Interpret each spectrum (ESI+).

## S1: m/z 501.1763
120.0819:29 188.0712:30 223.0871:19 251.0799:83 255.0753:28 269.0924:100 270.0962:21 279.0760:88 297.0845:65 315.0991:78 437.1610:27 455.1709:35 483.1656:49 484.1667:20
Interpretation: Neutral losses: CH2O2 to 455.1709, CH2O2 + H2O to 437.1610. Eluted at 319 s.

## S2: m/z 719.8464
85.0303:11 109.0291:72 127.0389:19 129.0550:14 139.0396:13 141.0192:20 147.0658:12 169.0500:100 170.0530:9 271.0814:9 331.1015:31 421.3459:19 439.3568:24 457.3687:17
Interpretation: Low-mass fragments fit 147.0658 C6H11O4+, 141.0192 C6H5O4+, 139.0396 C7H7O3+, 129.0550 C6H9O3+, 109.0291 C6H5O2+. Eluted at 325 s.

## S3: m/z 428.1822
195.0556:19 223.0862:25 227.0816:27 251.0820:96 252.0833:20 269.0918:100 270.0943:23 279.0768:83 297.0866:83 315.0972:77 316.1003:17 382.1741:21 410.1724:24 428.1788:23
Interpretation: C22H26N3O6+; most likely C22H25N3O6 as [M+H]+. No structure assigned. Eluted at 319 s.

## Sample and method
Source given for the study: food metagenome
MS platform: maXis
Extract: ethanol-water (19:1)
Material: Miso_fermented_soybean_paste
Method: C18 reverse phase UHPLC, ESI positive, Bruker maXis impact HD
Setting: solid material, frozen
Food category: food_source_plant
Data set: GFOP - Food - Beverage - Data set 1
MassIVE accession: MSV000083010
